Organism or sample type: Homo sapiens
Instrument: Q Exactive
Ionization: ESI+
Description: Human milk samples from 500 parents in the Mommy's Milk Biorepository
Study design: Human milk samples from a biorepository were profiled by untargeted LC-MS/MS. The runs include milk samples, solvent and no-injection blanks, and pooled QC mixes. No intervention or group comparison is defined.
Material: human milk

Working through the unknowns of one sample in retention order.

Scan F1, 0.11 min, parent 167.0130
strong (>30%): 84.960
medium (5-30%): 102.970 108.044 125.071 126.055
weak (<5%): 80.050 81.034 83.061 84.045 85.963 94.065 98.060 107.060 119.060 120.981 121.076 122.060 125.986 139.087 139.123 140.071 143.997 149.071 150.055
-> Probably not a sample metabolite as such: calcium adduct ion, CaC5H7N2O2+. Estimated probability 0.65.

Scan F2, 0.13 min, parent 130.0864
strong (>30%): 71.930 83.049 [C5H7O+ (loss of CH5NO)] 84.045 [C4H6NO+ (loss of C2H6O)] 84.081 [C5H10N+ (loss of CH2O2)] 88.953 89.940 97.008 107.951 112.076 [C6H10NO+ (loss of H2O)] 130.086 [C6H12NO2+ precursor]
medium (5-30%): 55.055 [C4H7+ (loss of C2H5NO2)] 56.050 [C3H6N+ (loss of C3H6O2)] 57.034 [C3H5O+ (loss of C3H7NO)] 60.045 [C2H6NO+ (loss of C4H6O)] 67.055 [C5H7+ (loss of CH5NO2)] 69.070 [C5H9+ (loss of CH3NO2)] 71.049 [C4H7O+ (loss of C2H5NO)] 72.937 74.097 [C4H12N+ (loss of C2O2)] 78.997 83.086 84.960 85.029 [C4H5O2+ (loss of C2H7N)] 85.065 [C5H9O+ (loss of CH3NO)] 86.060 [C4H8NO+ (loss of C2H4O)] 87.004 88.076 [C4H10NO+ (loss of C2H2O)] 90.903 95.049 [C6H7O+ (loss of H2O + NH3)] 102.013 102.091 [C5H12NO+ (loss of CO)] 111.044 113.060 [C6H9O2+ (loss of NH3)] 113.964 120.024 125.961
-> Ion C6H12NO2+, likely [M+H]+ of C6H11NO2; structure open. Estimated probability 0.82.

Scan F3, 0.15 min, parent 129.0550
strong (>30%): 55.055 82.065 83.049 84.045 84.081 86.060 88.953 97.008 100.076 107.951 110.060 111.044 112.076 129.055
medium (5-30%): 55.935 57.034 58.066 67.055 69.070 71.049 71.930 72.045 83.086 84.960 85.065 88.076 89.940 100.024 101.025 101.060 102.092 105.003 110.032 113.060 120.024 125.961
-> Losses from the precursor: H2O to 111.044, CO to 101.060, CH2O2 to 83.049, C2H2O3 to 55.055. Small ions: 113.060 C6H9O2+, 111.044 C6H7O2+, 101.060 C5H9O2+, 85.065 C5H9O+, 84.045 C4H6NO+, 83.049 C5H7O+, 72.045 C3H6NO+, 71.049 C4H7O+, 69.070 C5H9+, 67.055 C5H7+. Possible markers: 84.045 (glutamate or glutamine fragment).

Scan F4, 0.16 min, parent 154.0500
strong (>30%): 108.044 [C6H6NO+ (loss of CH2O2)] 126.055 [C6H8NO2+ (loss of CO)]
medium (5-30%): 58.066 59.073 67.055 [C5H7+ (loss of C2HNO3)] 68.050 [C4H6N+ (loss of C3H2O3)] 80.050 [C5H6N+ (loss of C2H2O3)] 81.034 [C5H5O+ (loss of C2H3NO2)] 83.049 [C5H7O+ (loss of C2HNO2)] 95.086 96.081 98.060 [C5H8NO+ (loss of C2O2)] 107.060 108.081 109.029 [C6H5O2+ (loss of CH3NO)] 109.048 109.101 125.071 127.058 136.076 154.050 [C7H8NO3+ precursor]
weak (<5%): 51.941 81.070 84.045 95.049 [C6H7O+ (loss of CHNO2)] 109.065 110.060 [C6H8NO+ (loss of CO2)] 111.044 112.076 113.964 130.017 135.092 137.071 137.079 138.055 149.962
-> Ion C7H8NO3+, likely [M+H]+ of C7H7NO3; structure open. Estimated probability 0.81.

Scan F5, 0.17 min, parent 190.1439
strong (>30%): 67.055 [C5H7+] 81.034 [C5H5O+] 83.049 [C5H7O+] 88.076 94.065 96.044 97.028 [C5H5O2+ (loss of C4H15NO)] 101.060 [C5H9O2+ (loss of C4H11NO)] 108.044 109.101 [C8H13+ (loss of CH7NO3)] 116.071 118.086 124.039 137.060 155.107 [C9H15O2+ (loss of H2O + NH3)] 162.076 164.071 173.071 173.117 [C9H17O3+ (loss of NH3)]
medium (5-30%): 80.050 82.897 90.107 93.070 [C7H9+ (loss of C2H11NO3)] 121.967 122.060 126.055 127.039 127.075 [C7H11O2+ (loss of C2H9NO)] 134.096 135.856 155.070 173.163
-> Ion formula C9H20NO3+; adduct and structure open. Estimated probability 0.97.

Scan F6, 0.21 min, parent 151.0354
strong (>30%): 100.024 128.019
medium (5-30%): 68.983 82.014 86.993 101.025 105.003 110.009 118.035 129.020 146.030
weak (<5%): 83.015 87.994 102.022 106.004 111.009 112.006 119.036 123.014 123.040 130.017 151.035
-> Probably not a sample metabolite as such: magnesium adduct ion, MgC5H7N2O2+. Estimated probability 0.79.

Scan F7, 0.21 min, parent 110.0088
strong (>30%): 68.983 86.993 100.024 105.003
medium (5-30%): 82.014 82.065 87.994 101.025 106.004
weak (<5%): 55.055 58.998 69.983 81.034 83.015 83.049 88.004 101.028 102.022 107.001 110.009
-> Probably not a sample metabolite as such: magnesium adduct ion, MgC3H4NO2+. Estimated probability 0.96.

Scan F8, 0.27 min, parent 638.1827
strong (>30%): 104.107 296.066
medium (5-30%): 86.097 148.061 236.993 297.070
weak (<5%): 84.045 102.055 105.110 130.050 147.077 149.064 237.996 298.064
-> Small ions: 148.061 C5H10NO4+, 104.107 C5H14NO+, 86.097 C5H12N+. Possible markers: 104.107 (choline).

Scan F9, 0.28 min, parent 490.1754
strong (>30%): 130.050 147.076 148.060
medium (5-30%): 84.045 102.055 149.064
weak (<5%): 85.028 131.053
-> Probably not a sample metabolite as such: magnesium adduct ion, MgC17H30N4O11+. Estimated probability 0.56.

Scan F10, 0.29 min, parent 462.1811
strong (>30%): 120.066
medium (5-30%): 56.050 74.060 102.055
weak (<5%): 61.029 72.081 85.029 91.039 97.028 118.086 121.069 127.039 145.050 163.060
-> Small ions: 120.066 C4H10NO3+, 102.055 C4H8NO2+, 74.060 C3H8NO+, 56.050 C3H6N+.

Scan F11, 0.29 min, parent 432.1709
strong (>30%): 85.029 [C4H5O2+] 90.055 145.050 [C6H9O4+] 163.060 [C6H11O5+]
medium (5-30%): 61.029 [C2H5O2+] 91.039 [C3H7O3+] 97.028 [C5H5O2+] 127.039 [C6H7O3+]
weak (<5%): 57.034 69.034 73.029 [C3H5O2+] 86.032 91.058 98.032 99.044 103.039 109.028 115.039 117.055 128.042 146.053 164.063 325.113
-> Tentative composition C15H30NO13+. Estimated probability 0.58.

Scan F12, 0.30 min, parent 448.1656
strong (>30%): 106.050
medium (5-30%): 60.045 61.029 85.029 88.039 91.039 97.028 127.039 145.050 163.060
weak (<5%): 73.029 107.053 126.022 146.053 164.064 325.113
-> Tentative formulas, best first: C15H30NO14+, score 0.52. If C15H30NO14+: assigned ions: 163.060 C6H11O5+, 145.050 C6H9O4+, 127.039 C6H7O3+, 97.028 C5H5O2+, 91.039 C3H7O3+, 85.029 C4H5O2+, 61.029 C2H5O2+.

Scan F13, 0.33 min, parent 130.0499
strong (>30%): 84.045 [C4H6NO+ (loss of CH2O2)] 86.097
medium (5-30%): 130.050 [C5H8NO3+ precursor]
weak (<5%): 56.050 69.070 84.081 85.029 85.048 90.055 102.055
-> [M+H]+ of C5H7NO3, probably Pyroglutamic acid, O=C1CCC(C(=O)O)N1. Likely class: Carboxylic acids and derivatives. Estimated probability 0.76.
Structure candidates for C5H7NO3 [M+H]+, most likely first: 0.76 Pyroglutamic acid, O=C1CCC(C(=O)O)N1; 0.03 4-hydroxy-2,3-dihydro-1H-pyrrole-2-carboxylic acid, O=C(O)C1CC(O)=CN1; 0.21 not listed

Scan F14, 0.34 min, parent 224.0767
strong (>30%): 60.081 [C3H10N+] 115.039 [C5H7O3+] 123.044 165.055
medium (5-30%): 57.034 [C3H5O+] 58.066 [C3H8N+] 61.040 69.034 [C4H5O+] 73.029 [C3H5O2+] 75.044 [C3H7O2+] 79.054 [C6H7+] 81.034 [C5H5O+] 85.029 [C4H5O2+] 91.054 93.070 95.049 [C6H7O+] 101.023 [C4H5O3+] 111.044 [C6H7O2+] 119.049 121.065 127.039 [C6H7O3+ (loss of CH7NO4)] 129.018 [C5H5O4+ (loss of C2H9NO3)] 129.055 [C6H9O3+ (loss of CH5NO4)] 145.049 [C6H9O4+ (loss of CH5NO3)] 147.044 149.023 155.974 157.013 [C6H5O5+ (loss of CH9NO2)] 161.045 [C6H9O5+ (loss of CH5NO2)] 164.071 171.029 [C7H7O5+ (loss of 2 H2O + NH3)] 178.086 179.107 189.039 [C7H9O6+ (loss of H2O + NH3)] 190.895 206.081
-> Tentative composition C7H14NO7+. A better scan would help confirm this. Estimated probability 0.77.

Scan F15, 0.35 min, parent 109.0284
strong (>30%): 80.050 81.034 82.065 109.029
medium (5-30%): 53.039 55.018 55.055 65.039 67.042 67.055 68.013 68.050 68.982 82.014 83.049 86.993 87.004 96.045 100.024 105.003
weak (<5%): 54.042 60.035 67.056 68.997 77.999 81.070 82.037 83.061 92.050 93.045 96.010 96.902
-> Ion formula C6H5O2+; adduct and structure open.

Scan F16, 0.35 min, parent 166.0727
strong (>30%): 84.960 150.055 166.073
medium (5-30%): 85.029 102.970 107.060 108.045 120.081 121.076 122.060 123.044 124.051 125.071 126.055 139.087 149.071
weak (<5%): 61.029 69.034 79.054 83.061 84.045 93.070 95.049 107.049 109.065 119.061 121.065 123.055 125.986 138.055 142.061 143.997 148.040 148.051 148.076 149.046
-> Ion formula C6H8N5O+; adduct and structure open. A better scan would help confirm this. Some main peaks are unassigned, so the spectrum may be mixed.
